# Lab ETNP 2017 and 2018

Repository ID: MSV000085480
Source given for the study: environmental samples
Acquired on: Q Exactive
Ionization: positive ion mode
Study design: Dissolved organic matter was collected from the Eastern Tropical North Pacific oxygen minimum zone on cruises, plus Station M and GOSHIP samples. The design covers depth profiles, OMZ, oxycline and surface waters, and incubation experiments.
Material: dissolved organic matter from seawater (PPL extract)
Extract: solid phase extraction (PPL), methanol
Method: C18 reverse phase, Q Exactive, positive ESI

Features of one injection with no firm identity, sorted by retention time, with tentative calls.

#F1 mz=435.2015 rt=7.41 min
119.0856[53] "C9H11+"
123.0807[56] "C8H11O+"
159.1168[50] "C12H15+"
183.1165[46] "C14H15+"
269.1531[55] "C18H21O2+"
283.1332[48] "C18H19O3+"
297.1483[56] "C19H21O3+"
311.1642[58] "C20H23O3+"
329.1740[44] "C20H25O4+"
339.1586[44] "C21H23O4+ (C2H8O4 lost)"
357.1700[82] "C21H25O5+ (C2H6O3 lost)"
371.1852[67] "C22H27O5+ (CH2O2 + H2O lost)"
385.1636[51] "C22H25O6+ (CH6O2 lost)"
417.1879[100]
Result: Composition C23H31O8+; not identified further. Confidence 1.00.

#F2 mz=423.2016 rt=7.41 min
107.0855[49] "C8H11+"
157.1014[51] "C12H13+"
211.1118[53] "C15H15O+"
239.1430[51] "C17H19O+"
281.1533[51] "C19H21O2+"
285.1480[60] "C18H21O3+"
313.1430[55] "C19H21O4+"
327.1592[86] "C20H23O4+ (C2H8O4 lost)"
345.1704[80] "C20H25O5+ (C2H6O3 lost)"
359.1843[54]
373.1651[55] "C21H25O6+ (CH6O2 lost)"
387.1792[53] "C22H27O6+ (2 H2O lost)"
405.1931[100]
406.1927[51]
Result: Likely formula C22H30O8 ([M+H]+, ion C22H31O8+). Confidence 0.93.

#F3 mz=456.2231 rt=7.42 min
301.1433[48]
315.1586[52] "C19H23O4+"
325.1432[32] "C20H21O4+"
329.1383[47] "C19H21O5+"
343.1541[60] "C20H23O5+"
347.1483[34] "C19H23O6+"
361.1651[64] "C20H25O6+ (C2H9NO3 lost)"
375.1805[100] "C21H27O6+ (CH7NO3 lost)"
379.1767[42]
389.1607[69] "C21H25O7+ (CH9NO2 lost)"
393.1937[75]
403.1693[47]
407.1694[59] "C21H27O8+ (CH7NO lost)"
421.1833[99]
Result: Likely formula C22H30O9 ([M+NH4]+, ion C22H34NO9+). A better scan would help confirm this. Confidence 0.93.

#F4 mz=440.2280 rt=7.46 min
285.1481[40]
299.1641[43] "C19H23O3+"
317.1747[32] "C19H25O4+"
327.1589[58] "C20H23O4+"
345.1702[52] "C20H25O5+ (C2H9NO3 lost)"
359.1856[52] "C21H27O5+ (CH7NO3 lost)"
363.1808[41] "C20H27O6+ (C2H7NO2 lost)"
373.1649[51] "C21H25O6+ (CH9NO2 lost)"
377.1982[47]
387.1799[48] "C22H27O6+ (2 H2O + NH3 lost)"
391.1790[40]
405.1507[39]
405.1955[100]
423.2088[59]
Result: Likely formula C22H30O8 ([M+NH4]+, ion C22H34NO8+). Confidence 0.95.

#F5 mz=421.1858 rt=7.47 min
109.0646[17] "C7H9O+"
173.0964[16] "C12H13O+"
241.1226[17] "C16H17O2+"
283.1329[20] "C18H19O3+"
297.1487[19] "C19H21O3+"
343.1539[22] "C20H23O5+ (C2H6O3 lost)"
343.1913[16] "C21H27O4+ (CH2O4 lost)"
357.1683[18]
361.1629[16]
371.1476[17]
385.2037[22]
389.1573[19]
403.1692[26]
421.1863[100] "C22H29O8+ (precursor)"
Result: Likely formula C22H28O8 ([M+H]+, ion C22H29O8+). Confidence 0.83.

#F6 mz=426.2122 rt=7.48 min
243.1391[28]
285.1483[38] "C18H21O3+"
303.1589[33] "C18H23O4+"
313.1431[43] "C19H21O4+"
331.1539[68] "C19H23O5+ (C2H9NO3 lost)"
345.1694[52] "C20H25O5+ (CH7NO3 lost)"
349.1649[35] "C19H25O6+ (C2H7NO2 lost)"
359.1487[47] "C20H23O6+ (CH9NO2 lost)"
363.1807[45] "C20H27O6+ (CH5NO2 lost)"
373.1619[42]
373.2061[29]
377.1586[65] "C20H25O7+ (CH7NO lost)"
391.1736[100]
409.1860[67] "C21H29O8+ (NH3 lost)"
Result: Likely formula C21H28O8 ([M+NH4]+, ion C21H32NO8+). Confidence 0.94.

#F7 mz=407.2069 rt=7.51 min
199.1115[61] "C14H15O+"
227.1079[66]
255.1369[76]
269.1178[65]
269.1533[69] "C18H21O2+"
283.1329[66]
297.1481[75] "C19H21O3+"
311.1639[71] "C20H23O3+ (C2H8O4 lost)"
329.1743[83] "C20H25O4+ (C2H6O3 lost)"
343.1913[80] "C21H27O4+ (CH2O2 + H2O lost)"
371.1838[60]
389.1506[63]
389.1990[100]
407.2094[98] "C22H31O7+ (precursor)"
Result: Likely formula C22H30O7 ([M+H]+, ion C22H31O7+). Confidence 0.83.

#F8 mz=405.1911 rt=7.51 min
229.1221[18] "C15H17O2+"
267.1380[25] "C18H19O2+"
281.1530[23] "C19H21O2+"
285.1474[19]
295.1689[17] "C20H23O2+"
299.1635[24] "C19H23O3+"
327.1591[31] "C20H23O4+ (C2H6O3 lost)"
341.1747[21] "C21H25O4+ (CH2O2 + H2O lost)"
345.1695[20] "C20H25O5+ (C2H4O2 lost)"
359.1860[25] "C21H27O5+ (CH2O2 lost)"
369.1694[22] "C22H25O5+ (2 H2O lost)"
373.1674[19]
387.1783[51]
405.1909[100] "C22H29O7+ (precursor)"
Result: Likely formula C22H28O7 ([M+H]+, ion C22H29O7+). Confidence 0.84.

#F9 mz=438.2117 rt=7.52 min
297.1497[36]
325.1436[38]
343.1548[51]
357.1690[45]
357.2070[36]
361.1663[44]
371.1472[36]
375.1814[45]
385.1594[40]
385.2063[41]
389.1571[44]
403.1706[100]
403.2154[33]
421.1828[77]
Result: Ion formula probably C22H32NO8+. Another ion of the same compound would help confirm this.

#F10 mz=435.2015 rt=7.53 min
107.0856[39] "C8H11+"
119.0857[43] "C9H11+"
123.0805[35] "C8H11O+"
145.1012[42] "C11H13+"
165.0910[35] "C10H13O2+"
311.1629[37]
325.1426[36] "C20H21O4+"
339.1595[46] "C21H23O4+ (C2H8O4 lost)"
357.1711[39]
371.1855[39] "C22H27O5+ (CH2O2 + H2O lost)"
375.1811[34] "C21H27O6+ (C2H4O2 lost)"
399.1794[34] "C23H27O6+ (2 H2O lost)"
417.1889[56]
435.2059[100] "C23H31O8+ (precursor)"
Result: Likely formula C23H30O8 ([M+H]+, ion C23H31O8+). Confidence 0.83.

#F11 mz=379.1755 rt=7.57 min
171.1168[33] "C13H15+"
213.1274[34] "C15H17O+"
241.1225[34] "C16H17O2+"
255.1384[43] "C17H19O2+"
273.1480[31] "C17H21O3+"
283.1326[32] "C18H19O3+ (C2H8O4 lost)"
301.1431[48] "C18H21O4+ (C2H6O3 lost)"
319.1538[42] "C18H23O5+ (C2H4O2 lost)"
333.1698[37] "C19H25O5+ (CH2O2 lost)"
347.1480[33] "C19H23O6+ (CH4O lost)"
361.1623[58]
361.2068[31]
362.2047[29]
379.1743[100] "C20H27O7+ (precursor)"
Result: Likely formula C20H26O7 ([M+H]+, ion C20H27O7+). Confidence 0.88.

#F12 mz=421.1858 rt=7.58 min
109.0647[19] "C7H9O+"
171.1167[18] "C13H15+"
187.1119[19] "C13H15O+"
269.1535[19] "C18H21O2+"
283.1326[22] "C18H19O3+"
283.1681[17]
297.1474[20]
325.1438[19] "C20H21O4+ (C2H8O4 lost)"
343.1536[26] "C20H23O5+ (C2H6O3 lost)"
361.1636[20] "C20H25O6+ (C2H4O2 lost)"
377.1556[23]
403.1697[31]
403.2140[18]
421.1873[100] "C22H29O8+ (precursor)"
Result: Ion formula probably C22H29O8+. Confidence 0.88.

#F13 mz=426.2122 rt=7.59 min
243.1373[31] "C16H19O2+"
271.1326[39]
285.1482[43] "C18H21O3+"
313.1429[59] "C19H21O4+"
317.1382[32] "C18H21O5+"
331.1537[73] "C19H23O5+ (C2H9NO3 lost)"
345.1694[49] "C20H25O5+ (CH7NO3 lost)"
349.1644[49] "C19H25O6+ (C2H7NO2 lost)"
359.1491[51] "C20H23O6+ (CH9NO2 lost)"
363.1807[50] "C20H27O6+ (CH5NO2 lost)"
373.1618[43]
377.1597[86] "C20H25O7+ (CH7NO lost)"
391.1736[100]
409.1860[90] "C21H29O8+ (NH3 lost)"
Result: Likely formula C21H28O8 ([M+NH4]+, ion C21H32NO8+). Confidence 0.98.

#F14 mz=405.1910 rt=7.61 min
107.0854[19] "C8H11+"
225.1279[16] "C16H17O+"
267.1387[18] "C18H19O2+"
281.1528[18] "C19H21O2+"
285.1479[20] "C18H21O3+"
299.1634[21] "C19H23O3+"
327.1590[36] "C20H23O4+ (C2H6O3 lost)"
341.1743[29] "C21H25O4+ (CH2O2 + H2O lost)"
345.1696[20] "C20H25O5+ (C2H4O2 lost)"
359.1858[19] "C21H27O5+ (CH2O2 lost)"
369.1688[20] "C22H25O5+ (2 H2O lost)"
373.1678[20]
387.1775[42]
405.1902[100] "C22H29O7+ (precursor)"
Result: Likely formula C22H28O7 ([M+H]+, ion C22H29O7+). Confidence 0.84.

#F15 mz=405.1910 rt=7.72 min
239.1425[21] "C17H19O+"
253.1223[22] "C17H17O2+"
267.1375[21] "C18H19O2+"
281.1537[20] "C19H21O2+"
285.1482[24] "C18H21O3+"
299.1636[19] "C19H23O3+"
327.1588[30] "C20H23O4+ (C2H6O3 lost)"
341.1745[24] "C21H25O4+ (CH2O2 + H2O lost)"
345.1692[18] "C20H25O5+ (C2H4O2 lost)"
359.1848[22] "C21H27O5+ (CH2O2 lost)"
373.1654[19] "C21H25O6+ (CH4O lost)"
387.1760[37]
387.2181[19]
405.1931[100] "C22H29O7+ (precursor)"
Result: Likely formula C22H28O7 ([M+H]+, ion C22H29O7+). Confidence 0.80.

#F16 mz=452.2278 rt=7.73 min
311.1639[38] "C20H23O3+"
329.1747[25] "C20H25O4+"
339.1587[28] "C21H23O4+"
343.1908[25] "C21H27O4+"
357.1704[42] "C21H25O5+ (C2H9NO3 lost)"
371.1849[40] "C22H27O5+ (CH7NO3 lost)"
375.1817[28]
385.1649[30] "C22H25O6+ (CH9NO2 lost)"
389.1970[36] "C22H29O6+ (CH5NO2 lost)"
399.1741[40]
403.1752[36] "C22H27O7+ (CH7NO lost)"
416.2792[25]
417.1891[100]
435.2045[66]
Result: Likely formula C23H30O8 ([M+NH4]+, ion C23H34NO8+). Confidence 0.95.

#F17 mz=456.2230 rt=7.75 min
241.1229[38] "C16H17O2+"
301.1432[38]
329.1382[46] "C19H21O5+"
343.1534[53] "C20H23O5+"
347.1482[40] "C19H23O6+"
361.1647[78] "C20H25O6+ (C2H9NO3 lost)"
375.1812[37] "C21H27O6+ (CH7NO3 lost)"
379.1752[38] "C20H27O7+ (C2H7NO2 lost)"
389.1573[63]
393.1901[43] "C21H29O7+ (CH5NO2 lost)"
403.1746[36] "C22H27O7+ (2 H2O + NH3 lost)"
407.1667[68]
421.1823[100]
439.1980[40]
Result: Likely formula C22H30O9 ([M+NH4]+, ion C22H34NO9+). A better scan would help confirm this. Confidence 0.93.

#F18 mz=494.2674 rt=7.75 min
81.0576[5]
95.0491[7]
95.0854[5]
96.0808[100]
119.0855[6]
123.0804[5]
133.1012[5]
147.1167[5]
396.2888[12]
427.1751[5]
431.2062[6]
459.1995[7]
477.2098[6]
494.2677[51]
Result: Small ions: 147.1167 C11H15+, 119.0855 C9H11+, 96.0808 C6H10N+, 95.0491 C6H7O+. Tentative formulas, best first: C26H41NO6P+ (score 0.12, explains 74%). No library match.

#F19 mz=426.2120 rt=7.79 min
253.1222[31]
271.1327[35]
285.1483[41] "C18H21O3+"
289.1434[32] "C17H21O4+"
313.1433[50] "C19H21O4+"
331.1536[66] "C19H23O5+ (C2H9NO3 lost)"
345.1689[37] "C20H25O5+ (CH7NO3 lost)"
349.1638[36] "C19H25O6+ (C2H7NO2 lost)"
359.1483[56] "C20H23O6+ (CH9NO2 lost)"
363.1802[59] "C20H27O6+ (CH5NO2 lost)"
373.1605[39]
377.1573[78]
391.1722[100]
409.1863[65] "C21H29O8+ (NH3 lost)"
Result: Likely formula C21H28O8 ([M+NH4]+, ion C21H32NO8+). Confidence 0.94.

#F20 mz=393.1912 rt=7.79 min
157.1011[35] "C12H13+"
205.0974[56]
227.1067[37] "C15H15O2+"
255.1388[44] "C17H19O2+"
269.1532[55] "C18H21O2+"
283.1326[41] "C18H19O3+"
297.1482[44] "C19H21O3+ (C2H8O4 lost)"
315.1587[66] "C19H23O4+ (C2H6O3 lost)"
329.1744[44] "C20H25O4+ (CH2O2 + H2O lost)"
347.1862[34] "C20H27O5+ (CH2O2 lost)"
357.1691[39] "C21H25O5+ (2 H2O lost)"
361.1649[45] "C20H25O6+ (CH4O lost)"
375.1776[64]
393.1913[100] "C21H29O7+ (precursor)"
Result: Likely formula C21H28O7 ([M+H]+, ion C21H29O7+). Confidence 0.87.

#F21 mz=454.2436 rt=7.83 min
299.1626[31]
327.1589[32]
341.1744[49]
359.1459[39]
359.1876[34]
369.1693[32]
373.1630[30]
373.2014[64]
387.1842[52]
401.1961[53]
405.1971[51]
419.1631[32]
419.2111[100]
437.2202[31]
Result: Likely formula C23H32O8 ([M+NH4]+, ion C23H36NO8+).

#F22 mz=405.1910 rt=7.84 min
171.1165[17] "C13H15+"
173.0962[17] "C12H13O+"
267.1385[22] "C18H19O2+"
281.1534[20] "C19H21O2+"
295.1322[22] "C19H19O3+"
309.1479[17] "C20H21O3+ (C2H8O4 lost)"
327.1589[25] "C20H23O4+ (C2H6O3 lost)"
341.1745[17] "C21H25O4+ (CH2O2 + H2O lost)"
345.1698[21] "C20H25O5+ (C2H4O2 lost)"
355.1537[19] "C21H23O5+ (CH6O2 lost)"
359.1812[20]
387.1761[36]
387.2183[17]
405.1898[100] "C22H29O7+ (precursor)"
Result: Likely formula C22H28O7 ([M+H]+, ion C22H29O7+). Confidence 0.84.

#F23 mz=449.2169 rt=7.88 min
95.0857[21] "C7H11+"
107.0855[21] "C8H11+"
109.0650[24] "C7H9O+"
121.1012[25] "C9H13+"
133.1008[20] "C10H13+"
145.1014[26] "C11H13+"
157.1012[22] "C12H13+"
161.0964[22] "C11H13O+"
183.1171[23] "C14H15+"
311.1633[21]
325.1796[31] "C21H25O3+"
343.1909[23] "C21H27O4+"
413.1934[23]
449.2195[100] "C24H33O8+ (precursor)"
Result: Likely formula C24H32O8 ([M+H]+, ion C24H33O8+). Confidence 0.83.

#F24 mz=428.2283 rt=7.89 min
115.0753[41] "C6H11O2+"
255.1382[41]
273.1490[42]
287.1638[43] "C18H23O3+"
301.1429[39] "C18H21O4+"
315.1588[54] "C19H23O4+"
333.1696[74] "C19H25O5+ (C2H9NO3 lost)"
347.1852[48] "C20H27O5+ (CH7NO3 lost)"
361.1654[71] "C20H25O6+ (CH9NO2 lost)"
365.1986[38]
375.1779[44]
379.1778[67]
393.1926[100]
411.2063[50]
Result: Likely formula C21H30O8 ([M+NH4]+, ion C21H34NO8+). Confidence 0.95.

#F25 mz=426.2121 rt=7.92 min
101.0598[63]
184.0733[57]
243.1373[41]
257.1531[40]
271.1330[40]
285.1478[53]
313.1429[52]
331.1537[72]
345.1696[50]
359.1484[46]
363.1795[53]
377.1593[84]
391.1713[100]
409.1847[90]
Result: Mass differences fit NH3 to 409.1847. Small ions: 101.0598 C5H9O2+. No formula scored well. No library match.

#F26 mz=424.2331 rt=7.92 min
315.1585[40] "C19H23O4+"
329.1379[36] "C19H21O5+ (C3H13NO2 lost)"
329.1743[47] "C20H25O4+ (C2H9NO3 lost)"
343.1906[51] "C21H27O4+ (CH7NO3 lost)"
347.1862[36] "C20H27O5+ (C2H7NO2 lost)"
357.1700[53] "C21H25O5+ (CH9NO2 lost)"
361.2018[45] "C21H29O5+ (CH5NO2 lost)"
371.1862[48] "C22H27O5+ (2 H2O + NH3 lost)"
375.1399[50]
375.1866[46]
389.1528[53]
389.1979[100]
407.1595[54]
407.2154[59]
Result: Likely formula C22H30O7 ([M+NH4]+, ion C22H34NO7+). Confidence 0.90.

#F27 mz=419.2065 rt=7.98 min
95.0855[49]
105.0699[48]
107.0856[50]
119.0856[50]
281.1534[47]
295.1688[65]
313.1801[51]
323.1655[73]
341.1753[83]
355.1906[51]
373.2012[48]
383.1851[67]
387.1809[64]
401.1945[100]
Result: Mass differences fit CH4O to 387.1809, 2 H2O to 383.1851, CH2O2 to 373.2012, CH2O2 + H2O to 355.1906. Small ions: 119.0856 C9H11+, 107.0856 C8H11+, 105.0699 C8H9+, 95.0855 C7H11+. No formula scored well. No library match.

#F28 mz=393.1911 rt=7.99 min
255.1390[27] "C17H19O2+"
269.1534[31] "C18H21O2+"
273.1490[26] "C17H21O3+"
283.1325[25] "C18H19O3+"
297.1482[34] "C19H21O3+ (C2H8O4 lost)"
315.1588[46] "C19H23O4+ (C2H6O3 lost)"
329.1748[25] "C20H25O4+ (CH2O2 + H2O lost)"
333.1695[30] "C19H25O5+ (C2H4O2 lost)"
343.1515[30]
347.1859[33] "C20H27O5+ (CH2O2 lost)"
361.1630[30]
375.1773[42]
376.1828[28]
393.1931[100] "C21H29O7+ (precursor)"
Result: Likely formula C21H28O7 ([M+H]+, ion C21H29O7+). Confidence 0.75.

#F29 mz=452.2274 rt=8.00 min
311.1630[39]
325.1426[28] "C20H21O4+"
329.1745[32] "C20H25O4+"
339.1577[35]
357.1693[73] "C21H25O5+ (C2H9NO3 lost)"
371.1854[32] "C22H27O5+ (CH7NO3 lost)"
375.1801[39] "C21H27O6+ (C2H7NO2 lost)"
385.1622[40]
389.1960[55] "C22H29O6+ (CH5NO2 lost)"
399.1739[45]
399.2174[32]
403.1749[46] "C22H27O7+ (CH7NO lost)"
417.1875[100]
435.2004[99] "C23H31O8+ (NH3 lost)"
Result: Likely formula C23H30O8 ([M+NH4]+, ion C23H34NO8+). Confidence 0.96.
